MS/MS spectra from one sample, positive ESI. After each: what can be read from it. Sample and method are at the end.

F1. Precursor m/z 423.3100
strong (>30%): 161.1323 [C12H17+] 201.1643 [C15H21+]
medium (5-30%): 105.0701 [C8H9+] 119.0850 [C9H11+] 133.1017 [C10H13+] 145.1006 [C11H13+] 153.0176 [C7H5O4+] 159.1171 [C12H15+] 162.1359 189.0555 [C11H9O3+] 202.1656 219.1733 [C15H23O+] 243.1018 257.1547 287.1258 299.2595 [C18H35O3+] 423.3119 [precursor]
weak (<5%): 303.2303 [C20H31O2+]
What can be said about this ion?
Ion formula probably C25H43O5+. tR 7.8 min.

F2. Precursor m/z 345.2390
strong (>30%): 81.0305 [C3H6NaO+] 125.0570 [C5H10NaO2+] 243.1721 [C15H24NaO+] 345.2393 [precursor]
medium (5-30%): 95.0854 [C7H11+] 107.0849 [C8H11+] 143.0676 [C5H12NaO3+] 147.1172 [C11H15+] 163.1473 [C12H19+] 183.1005 [C10H15O3+] 203.1799 [C15H23+] 244.1751 261.1841 [C17H25O2+ (C3H9NaO lost)] 343.2222
weak (<5%): 81.0690 [C6H9+] 133.1006 [C10H13+]
Identity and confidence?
Ion C20H34NaO3+, likely [M+Na]+ of C20H34O3; structure open. tR 7.8 min.
Possible structures for C20H34O3 [M+Na]+ (probability): CC(C)CC(=O)OC1CC2(C)OC(C)(C)C1CC1C(C)CCC12 0.11 | CC1=CCC2(C)CCC(O)(C(C)C)C2C(OC(=O)CC(C)C)C1 0.05 | CCC(C)C(=O)OC(C)(C)C12CC3CC(C1)C(C(C)(C)O)(C3)C2 0.04 | not listed 0.80

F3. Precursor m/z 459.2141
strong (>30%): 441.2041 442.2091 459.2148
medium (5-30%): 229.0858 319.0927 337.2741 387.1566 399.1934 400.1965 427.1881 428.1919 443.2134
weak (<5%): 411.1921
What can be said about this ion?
Tentative formulas, best first: C27H32NaO5+ 0.51; C24H31N2O7+ 0.41. Top candidate: [M+Na]+ of C27H32O5. Assuming C27H32NaO5+: peaks explained: 441.2041 C27H30NaO4+, 427.1881 C26H28NaO4+, 411.1921 C26H28NaO3+, 319.0927 C18H16NaO4+, 229.0858 C14H13O3+. Losses from the precursor: H2O to 441.2041, CH4O to 427.1881, C2H4O2 to 399.1934. tR 8.0 min.

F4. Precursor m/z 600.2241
strong (>30%): 288.0878 [C15H14NO5+] 354.1352 [C20H20NO5+] 356.1503 [C20H22NO5+]
medium (5-30%): 243.1734 [C17H23O+] 284.0550 [C15H10NO5+] 286.0688 [C12H14O8+•] 287.0775 [C12H15O8+] 289.0904 299.0782 300.0846 [C16H14NO5+] 312.0869 [C17H14NO5+] 339.1110 [C19H17NO5+•] 345.2413 355.1417 [C20H21NO5+•] 357.1532 597.1971 598.2201 600.2247
Annotation?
Ion C34H34NO9+, likely [M+H]+ of C34H33NO9; structure open. Likely class: Quinolines and derivatives. tR 8.0 min.

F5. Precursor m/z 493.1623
strong (>30%): 493.1632 [precursor]
medium (5-30%): 265.0839 [C15H14NaO3+]
weak (<5%): 251.0678 [C14H12NaO3+] 266.0874
What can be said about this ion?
Ion C29H26NaO6+, likely [M+Na]+ of C29H26O6; structure open. Likely class: Coumarins and derivatives. tR 8.0 min.

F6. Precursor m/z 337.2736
strong (>30%): 335.2578 337.2734 [precursor]
medium (5-30%): 79.0541 [C6H7+] 81.0703 [C6H9+] 93.0697 [C7H9+] 95.0851 [C7H11+] 96.0887 107.0853 [C8H11+] 109.1009 [C8H13+] 119.0854 [C9H11+] 121.1010 [C9H13+] 308.0951 335.1237
weak (<5%): 83.0856 [C6H11+] 85.0604 114.0900 131.0845 [C10H11+] 135.1182
Annotation?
The ion is C21H37O3+. tR 8.0 min.
Possible structures for C21H36O3 [M+H]+ (probability): oxiran-2-ylmethyl (9Z,12Z)-octadeca-9,12-dienoate, CCCCCC=CCC=CCCCCCCCC(=O)OCC1CO1 0.09 | not listed 0.91

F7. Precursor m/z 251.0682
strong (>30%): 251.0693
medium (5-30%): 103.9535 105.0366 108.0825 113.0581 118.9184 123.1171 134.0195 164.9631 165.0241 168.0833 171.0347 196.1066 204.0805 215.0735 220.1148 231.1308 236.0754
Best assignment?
The ion is C14H12NaO3+. This ion alone may not settle the call. Much of the strong signal is not assigned to this ion. tR 8.1 min.

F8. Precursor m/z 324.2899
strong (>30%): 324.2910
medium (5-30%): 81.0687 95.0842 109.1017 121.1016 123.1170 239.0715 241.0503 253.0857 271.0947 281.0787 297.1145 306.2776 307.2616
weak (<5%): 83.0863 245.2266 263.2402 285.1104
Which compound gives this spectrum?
The ion is C20H38NO2+. tR 8.1 min.

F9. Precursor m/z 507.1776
strong (>30%): 265.0839 [C15H14NaO3+] 507.1778 [precursor]
medium (5-30%): 266.0863
weak (<5%): 161.1323 [C12H17+]
Annotation?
Ion formula probably C30H28NaO6+. tR 8.2 min.

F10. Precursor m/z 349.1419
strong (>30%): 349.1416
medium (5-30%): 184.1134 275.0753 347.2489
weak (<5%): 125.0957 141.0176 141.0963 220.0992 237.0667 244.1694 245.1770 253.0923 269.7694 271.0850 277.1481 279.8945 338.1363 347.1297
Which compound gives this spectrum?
Ion formula probably C20H22NaO4+. A better scan would help confirm this. tR 8.2 min.

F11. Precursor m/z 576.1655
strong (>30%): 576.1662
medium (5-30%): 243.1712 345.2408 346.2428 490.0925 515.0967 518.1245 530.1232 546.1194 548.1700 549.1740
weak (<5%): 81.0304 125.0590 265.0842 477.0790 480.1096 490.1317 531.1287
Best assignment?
Losses from the precursor: CO to 548.1700, C2H6O to 530.1232. tR 8.3 min.

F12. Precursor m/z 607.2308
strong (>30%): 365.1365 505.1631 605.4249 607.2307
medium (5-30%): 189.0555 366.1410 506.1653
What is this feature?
Ion formula probably C35H36NaO8+. tR 8.3 min.

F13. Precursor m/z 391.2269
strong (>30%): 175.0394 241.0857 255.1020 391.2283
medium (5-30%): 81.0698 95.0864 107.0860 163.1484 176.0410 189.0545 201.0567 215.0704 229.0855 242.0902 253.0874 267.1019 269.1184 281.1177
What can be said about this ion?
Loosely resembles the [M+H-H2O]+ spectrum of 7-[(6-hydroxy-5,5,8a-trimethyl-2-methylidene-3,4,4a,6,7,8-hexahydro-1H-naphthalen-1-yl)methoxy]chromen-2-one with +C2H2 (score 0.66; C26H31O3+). Tentative formulas, best first: C26H31O3+ 0.74. Assuming C26H31O3+: main product ions: 281.1177 C18H17O3+, 269.1184 C17H17O3+, 267.1019 C17H15O3+, 255.1020 C16H15O3+, 253.0874 C16H13O3+, 241.0857 C15H13O3+, 229.0855 C14H13O3+, 215.0704 C13H11O3+, 189.0545 C11H9O3+, 175.0394 C10H7O3+, 163.1484 C12H19+, 107.0860 C8H11+, 95.0864 C7H11+, 81.0698 C6H9+. tR 8.3 min.

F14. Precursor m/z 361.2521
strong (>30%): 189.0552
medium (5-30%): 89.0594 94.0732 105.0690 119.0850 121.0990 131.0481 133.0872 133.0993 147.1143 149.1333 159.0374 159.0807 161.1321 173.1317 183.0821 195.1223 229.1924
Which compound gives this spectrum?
Tentative formulas, best first: C18H37N2O3S+ 0.12. By mass alone: 173.1317 C13H17+, 161.1321 C12H17+, 149.1333 C11H17+, 119.0850 C9H11+, 105.0690 C8H9+, 89.0594 C4H9O2+. tR 8.3 min.

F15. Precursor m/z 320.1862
strong (>30%): 134.0601 [C8H8NO+] 218.1199
medium (5-30%): 85.0650 [C5H9O+] 135.0657 169.1242 219.1219 281.0786
weak (<5%): 116.0479 145.0984 201.1650 [C15H21+]
Identity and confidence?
Ion C18H26NO4+, likely [M+H]+ of C18H25NO4; structure open. A better scan would help confirm this. tR 8.5 min.

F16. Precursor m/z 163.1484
strong (>30%): 81.0697 [C6H9+ (C6H10 lost)] 107.0852 [C8H11+ (C4H8 lost)] 163.1468 [precursor]
medium (5-30%): 79.0530 93.0675 95.0850 [C7H11+ (C5H8 lost)] 108.0884 117.0558 148.0434
weak (<5%): 83.0142 83.0837 91.0468 161.0398
Best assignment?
The ion is C12H19+. A better scan would help confirm this. tR 8.5 min.

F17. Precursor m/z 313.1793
strong (>30%): 189.0548 [C11H9O3+] 215.0708 [C13H11O3+ (C7H14 lost)] 257.1159 [C16H17O3+ (C4H8 lost)] 313.1807 [precursor]
medium (5-30%): 145.0629 159.0835 173.0593 [C11H9O2+] 187.0738 190.0578 201.0561 202.0557 213.0544 [C13H9O3+] 217.0536 257.0821 258.1176 272.0988 286.0658 311.1324
Annotation?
Ion C20H25O3+, likely [M+H]+ of C20H24O3; structure open. A better scan would help confirm this. tR 8.5 min.

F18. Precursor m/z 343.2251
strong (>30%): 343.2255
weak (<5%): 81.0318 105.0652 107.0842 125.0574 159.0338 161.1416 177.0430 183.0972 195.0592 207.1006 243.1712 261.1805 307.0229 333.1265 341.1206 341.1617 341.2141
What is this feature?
Ion formula probably C20H32NaO3+. A better scan would help confirm this. tR 8.5 min.

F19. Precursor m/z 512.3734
strong (>30%): 512.3735 [precursor]
medium (5-30%): 83.0486 [C5H7O+] 120.0445 [C7H6NO+] 204.1027 [C12H14NO2+] 435.3282 [C30H43O2+ (C2H7NO2 lost)] 453.3388 [C30H45O3+ (C2H5NO lost)]
weak (<5%): 100.0752 [C5H10NO+] 121.0275 [C7H5O2+] 121.0455 121.0997 133.1013 [C10H13+] 147.1168 [C11H15+] 205.1036 281.0783 288.0893 337.2535 [C24H33O+] 454.3412 [C30H46O3+•] 510.3622
What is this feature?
Ion formula probably C32H50NO4+. A better scan would help confirm this. tR 8.7 min.

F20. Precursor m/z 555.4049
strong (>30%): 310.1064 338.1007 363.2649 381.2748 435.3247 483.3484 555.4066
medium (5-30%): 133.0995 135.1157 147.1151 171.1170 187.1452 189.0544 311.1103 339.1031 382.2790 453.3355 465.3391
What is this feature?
Ion formula probably C35H55O5+. A better scan would help confirm this. tR 8.7 min.

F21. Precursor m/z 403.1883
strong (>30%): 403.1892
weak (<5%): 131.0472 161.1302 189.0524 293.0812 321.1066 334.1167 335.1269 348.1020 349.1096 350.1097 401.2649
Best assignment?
The ion is C24H28NaO4+. A better scan would help confirm this. tR 8.7 min.

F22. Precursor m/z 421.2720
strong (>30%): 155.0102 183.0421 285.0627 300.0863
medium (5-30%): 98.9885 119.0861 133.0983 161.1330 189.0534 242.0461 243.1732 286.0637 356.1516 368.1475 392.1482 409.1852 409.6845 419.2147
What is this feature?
Ion formula probably C21H42O6P+. A better scan would help confirm this. tR 8.7 min.

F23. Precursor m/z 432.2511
strong (>30%): 202.0482 [C9H9NNaO3+] 270.1107 432.2522 [precursor]
medium (5-30%): 186.0537 [C11H8NO2+] 271.1122
weak (<5%): 121.0284 [C7H5O2+] 147.1218 159.1170 [C12H15+] 161.1306 163.1425 181.0815 187.0821 203.0514 203.1755 229.0900 268.0918 273.0760 332.0501
What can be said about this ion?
Ion formula probably C26H35NNaO3+. This ion alone may not settle the call. tR 8.7 min.

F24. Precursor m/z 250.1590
strong (>30%): 234.1274 [C17H16N+ (CH4 lost)] 235.1359 [C17H17N+•] 250.1586 [precursor]
medium (5-30%): 193.0852 194.0942 206.0951 [C15H12N+ (C3H8 lost)] 219.1040 220.1079 221.1165 228.0891 232.1171 236.1385
weak (<5%): 159.0348 181.0920 191.0729 192.0867 196.1103 218.0933
Annotation?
Ion C18H20N+, likely [M+H]+ of C18H19N; structure open. A better scan would help confirm this. tR 8.8 min.

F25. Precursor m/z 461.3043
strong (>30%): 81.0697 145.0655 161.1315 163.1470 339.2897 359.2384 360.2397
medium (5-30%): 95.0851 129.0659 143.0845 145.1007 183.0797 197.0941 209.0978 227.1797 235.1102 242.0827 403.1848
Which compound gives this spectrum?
By mass alone: 145.1007 C11H13+, 95.0851 C7H11+, 81.0697 C6H9+. tR 8.8 min.

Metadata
Organism or sample type: Citrus sinensis
Mass spectrometer: maXis 4G
Preparation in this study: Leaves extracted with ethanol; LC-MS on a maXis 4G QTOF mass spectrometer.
Material: leaf
Method: maXis 4G LC-MS
Extract: ethanol
Title: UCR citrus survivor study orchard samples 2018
Tags: citrus, greening, HLB, leaf, orchard, florida
Repository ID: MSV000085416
